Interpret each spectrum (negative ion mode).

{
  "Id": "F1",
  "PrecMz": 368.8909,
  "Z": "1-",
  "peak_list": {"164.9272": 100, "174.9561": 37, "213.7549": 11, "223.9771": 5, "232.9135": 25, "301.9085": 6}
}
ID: Likely inorganic or metal-containing ion. Estimated probability 0.80. Elutes at 1.7 min. CE 25.

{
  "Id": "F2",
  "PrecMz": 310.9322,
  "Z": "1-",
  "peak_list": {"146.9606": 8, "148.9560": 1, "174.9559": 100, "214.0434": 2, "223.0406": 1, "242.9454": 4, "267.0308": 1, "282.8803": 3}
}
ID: Likely inorganic or metal-containing ion. Estimated probability 0.80. Elutes at 1.7 min. CE 25.

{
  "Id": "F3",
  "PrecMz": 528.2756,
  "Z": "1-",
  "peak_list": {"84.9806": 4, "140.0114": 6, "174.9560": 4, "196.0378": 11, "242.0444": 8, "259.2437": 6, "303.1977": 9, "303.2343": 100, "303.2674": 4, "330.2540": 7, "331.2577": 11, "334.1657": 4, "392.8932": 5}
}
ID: Ion C26H43NO8P-, likely [M-H]- of C26H44NO8P; structure open. Class: Glycerophospholipids. Estimated probability 0.83. Elutes at 1.7 min. CE 25.
Peak formulas, by exact mass: 140.0114 = C2H7NO4P- | 196.0378 = C5H11NO5P- | 242.0444 = C6H13NO7P- | 259.2437 = C19H31- | 303.1977 = C19H27O3- | 303.2343 = C20H31O2-
Possible structures for C26H44NO8P [M-H]- (probability): CCCCCC=CCC=CCC=CCC=CCCCC(=O)OC(COC=O)COP(=O)(O)OCCN (in silico): 12% | CCCCCC=CCC=CCC=CCC=CCCCC(=O)OCC(COP(=O)(O)OCCN)OC=O (in silico): 6% | not listed: 82%

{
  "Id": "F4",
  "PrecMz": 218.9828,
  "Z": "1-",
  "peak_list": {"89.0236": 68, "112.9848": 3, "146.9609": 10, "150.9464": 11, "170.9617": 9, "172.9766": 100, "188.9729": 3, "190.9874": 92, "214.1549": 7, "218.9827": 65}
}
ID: Likely inorganic or metal-containing ion. Estimated probability 0.80. Elutes at 1.7 min. CE 25.

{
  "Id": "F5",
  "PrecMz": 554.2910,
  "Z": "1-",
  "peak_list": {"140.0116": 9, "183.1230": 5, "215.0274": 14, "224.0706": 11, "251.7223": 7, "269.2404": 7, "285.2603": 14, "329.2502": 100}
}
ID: Best ion formula, uncertain: C28H45NO8P-. Elutes at 1.7 min. CE 25.
Peak formulas, by exact mass: 140.0116 = C2H7NO4P- | 224.0706 = C7H15NO5P- | 285.2603 = C21H33- | 329.2502 = C22H33O2-

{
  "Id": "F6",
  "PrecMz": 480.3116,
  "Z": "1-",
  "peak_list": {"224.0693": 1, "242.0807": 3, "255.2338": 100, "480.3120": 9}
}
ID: Ion C23H47NO7P-, likely [M-H]- of C23H48NO7P; structure open. Class: Glycerophospholipids. Estimated probability 0.98. Elutes at 1.7 min. CE 25.
Peak formulas, by exact mass: 255.2338 = C16H31O2- | 480.3120 = precursor
Possible structures for C23H48NO7P [M-H]- (probability): CCCCCCCCCCCCCCCC(=O)OCC(O)COP(=O)(O)OCCN(C)C: 30% | not listed: 70%

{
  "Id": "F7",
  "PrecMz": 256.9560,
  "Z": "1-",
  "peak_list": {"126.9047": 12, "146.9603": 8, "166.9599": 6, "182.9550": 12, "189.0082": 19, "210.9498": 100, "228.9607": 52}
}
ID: Likely inorganic or metal-containing ion. Estimated probability 0.80. Elutes at 1.7 min. CE 25.

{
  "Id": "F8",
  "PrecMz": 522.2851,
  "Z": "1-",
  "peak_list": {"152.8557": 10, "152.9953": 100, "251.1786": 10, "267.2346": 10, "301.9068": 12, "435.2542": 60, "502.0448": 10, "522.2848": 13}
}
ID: Ion formula C24H45NO9P-; adduct and structure open. Class: Glycerophospholipids. This scan alone may not settle the call. Estimated probability 0.98. Elutes at 1.8 min. CE 25.
Peak formulas, by exact mass: 152.9953 = C3H6O5P- | 251.1786 = C12H28O3P- | 267.2346 = C17H31O2- | 435.2542 = C21H40O7P- loss of C3H5NO2 | 522.2848 = precursor

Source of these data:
Sample origin: Homo sapiens
Mass spectrometer: ABI Sciex 6600 TripleTOF
Study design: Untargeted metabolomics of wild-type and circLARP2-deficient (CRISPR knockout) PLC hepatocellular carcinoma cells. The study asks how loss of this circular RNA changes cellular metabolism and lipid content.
Genotype: wild type
Strain: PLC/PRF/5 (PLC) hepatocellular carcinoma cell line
Material: Cultured cells
Run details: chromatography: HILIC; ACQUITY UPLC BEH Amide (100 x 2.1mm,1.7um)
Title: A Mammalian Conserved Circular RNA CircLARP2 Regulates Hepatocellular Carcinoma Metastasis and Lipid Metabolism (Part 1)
